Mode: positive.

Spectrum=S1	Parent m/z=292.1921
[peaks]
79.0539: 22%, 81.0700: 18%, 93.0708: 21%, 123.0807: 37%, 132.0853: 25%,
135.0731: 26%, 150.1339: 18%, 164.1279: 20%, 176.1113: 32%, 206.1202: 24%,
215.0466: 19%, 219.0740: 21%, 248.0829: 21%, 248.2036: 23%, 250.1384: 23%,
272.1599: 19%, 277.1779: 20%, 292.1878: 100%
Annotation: Main product ions: 164.1279 C7H18NO3+, 123.0807 C8H11O+, 93.0708 C7H9+, 79.0539 C6H7+. Best ion formula, uncertain: C17H26NO3+. Some main peaks are unassigned, so the spectrum may be mixed. Elutes at 4.4 min.

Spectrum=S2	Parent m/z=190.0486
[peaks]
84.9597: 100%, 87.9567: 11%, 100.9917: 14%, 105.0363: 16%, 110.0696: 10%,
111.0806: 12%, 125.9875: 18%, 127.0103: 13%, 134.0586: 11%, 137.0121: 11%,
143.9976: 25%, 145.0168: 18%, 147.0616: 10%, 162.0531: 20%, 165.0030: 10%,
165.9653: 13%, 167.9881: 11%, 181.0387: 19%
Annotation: Neutral losses: CO to 162.0531. Best ion formula, uncertain: C10H8NO3+. This ion alone may not settle the call. Some main peaks are unassigned, so the spectrum may be mixed. Elutes at 2.2 min.

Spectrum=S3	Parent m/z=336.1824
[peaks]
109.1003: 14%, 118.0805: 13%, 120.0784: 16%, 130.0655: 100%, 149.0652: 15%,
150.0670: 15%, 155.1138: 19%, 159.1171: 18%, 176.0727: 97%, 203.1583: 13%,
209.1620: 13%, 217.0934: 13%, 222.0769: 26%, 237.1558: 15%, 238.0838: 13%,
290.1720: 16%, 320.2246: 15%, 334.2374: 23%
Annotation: Best ion formula, uncertain: C18H26NO5+. Elutes at 3.3 min.

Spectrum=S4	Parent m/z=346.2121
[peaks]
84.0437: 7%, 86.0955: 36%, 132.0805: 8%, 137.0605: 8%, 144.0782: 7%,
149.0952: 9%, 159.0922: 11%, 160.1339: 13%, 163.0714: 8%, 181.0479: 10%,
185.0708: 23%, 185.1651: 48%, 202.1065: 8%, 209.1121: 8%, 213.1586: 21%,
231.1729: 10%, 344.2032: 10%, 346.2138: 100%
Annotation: C19H28N3O3+; most likely C19H27N3O3 as [M+H]+. No structure assigned. This scan alone may not settle the call. Elutes at 2.9 min.

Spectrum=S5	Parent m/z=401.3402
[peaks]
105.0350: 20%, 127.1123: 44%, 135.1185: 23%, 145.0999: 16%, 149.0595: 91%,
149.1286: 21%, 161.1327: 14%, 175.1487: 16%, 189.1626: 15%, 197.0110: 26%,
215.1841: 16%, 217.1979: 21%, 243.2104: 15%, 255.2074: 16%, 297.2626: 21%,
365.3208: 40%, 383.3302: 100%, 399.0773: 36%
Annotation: Neutral losses: H2O to 383.3302. Main product ions: 383.3302 C27H43O+, 365.3208 C27H41+, 175.1487 C13H19+, 149.0595 C9H9O2+, 145.0999 C11H13+, 127.1123 C8H15O+. Best ion formula, uncertain: C27H45O2+. Class: Steroids and steroid derivatives. Elutes at 4.7 min.
Possible structures (probability): 0.10 alfacalcidol, C=C1C(=CC=C2CCCC3(C)C2CCC3C(C)CCCC(C)C)CC(O)CC1O as [M+H]+ | 0.04 3beta-hydroxy-5-cholesten-26-al, CC(C=O)CCCC(C)C1CCC2C3CC=C4CC(O)CCC4(C)C3CCC12C as [M+H]+ | 0.04 25-epoxycholesterol, CC(CCC1OC1(C)C)C1CCC2C3CC=C4CC(O)CCC4(C)C3CCC12C as [M+H]+ | 0.03 24S,25-dihydroxycholesterol, CC(CCC(O)C(C)(C)O)C1CCC2C3CC=C4CC(O)CCC4(C)C3CCC12C as [M+H-H2O]+ | 0.79 something else

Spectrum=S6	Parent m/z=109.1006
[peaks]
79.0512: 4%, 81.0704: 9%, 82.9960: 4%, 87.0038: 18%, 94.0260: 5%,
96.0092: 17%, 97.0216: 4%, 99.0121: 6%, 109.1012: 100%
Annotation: The ion is C8H13+. This scan alone may not settle the call. Elutes at 3.8 min.

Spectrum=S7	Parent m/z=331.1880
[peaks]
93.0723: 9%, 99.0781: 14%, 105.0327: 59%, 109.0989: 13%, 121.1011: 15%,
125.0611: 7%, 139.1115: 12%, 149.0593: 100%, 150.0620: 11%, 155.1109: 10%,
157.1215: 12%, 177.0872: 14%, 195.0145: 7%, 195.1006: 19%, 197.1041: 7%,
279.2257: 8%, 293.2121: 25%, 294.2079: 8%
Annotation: Fragments: 195.1006 C11H15O3+, 149.0593 C9H9O2+, 105.0327 C7H5O+. Best ion formula, uncertain: C18H28NaO4+. Elutes at 3.8 min.
Possible structures for C18H28O4 [M+Na]+ (probability): 0.18 5-O-Methylembelin, CCCCCCCCCCCC1=C(O)C(=O)C=C(OC)C1=O | 0.04 2-(2-heptoxyethoxy)ethyl benzoate, CCCCCCCOCCOCCOC(=O)c1ccccc1 | 0.78 something else

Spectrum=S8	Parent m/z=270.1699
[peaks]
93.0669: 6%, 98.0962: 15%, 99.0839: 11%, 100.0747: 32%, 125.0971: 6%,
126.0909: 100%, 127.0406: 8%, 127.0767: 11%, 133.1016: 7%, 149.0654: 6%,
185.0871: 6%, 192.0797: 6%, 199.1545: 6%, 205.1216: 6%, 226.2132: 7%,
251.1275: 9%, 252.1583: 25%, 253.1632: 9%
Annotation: Neutral losses: H2O to 252.1583. Fragment formulas: 252.1583 C14H22NO3+, 126.0909 C7H12NO+, 100.0747 C5H10NO+. C14H24NO4+; most likely C14H23NO4 as [M+H]+. No structure assigned. Elutes at 3.4 min.

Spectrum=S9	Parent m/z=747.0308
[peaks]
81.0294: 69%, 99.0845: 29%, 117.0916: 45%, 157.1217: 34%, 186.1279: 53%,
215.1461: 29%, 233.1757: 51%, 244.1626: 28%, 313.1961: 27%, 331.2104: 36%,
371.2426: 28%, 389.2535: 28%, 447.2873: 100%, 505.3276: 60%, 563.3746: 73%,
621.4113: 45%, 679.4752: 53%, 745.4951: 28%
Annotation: Small ions: 117.0916 C6H13O2+. No confident formula. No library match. Elutes at 8.2 min.

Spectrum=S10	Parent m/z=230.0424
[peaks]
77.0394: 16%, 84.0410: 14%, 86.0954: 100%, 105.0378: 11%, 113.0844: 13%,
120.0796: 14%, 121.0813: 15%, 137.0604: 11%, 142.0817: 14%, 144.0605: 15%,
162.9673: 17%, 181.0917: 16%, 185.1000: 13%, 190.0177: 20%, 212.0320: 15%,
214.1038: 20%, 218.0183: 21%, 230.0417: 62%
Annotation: Neutral losses: H2O to 212.0320. Best ion formula, uncertain: C10H9NNaO4+. This ion alone may not settle the call. Some main peaks are unassigned, so the spectrum may be mixed. Elutes at 2.5 min.

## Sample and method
Organism: Homo sapiens
Acquired on: maXis
This injection: material: stool; extract: ethanol extraction; recent antibiotic use: <6 months
Study: CMI - UVA Fecal Metabolomics 10.11.2018
Tags: CMI, GNPS, Fecal, Metabolomics
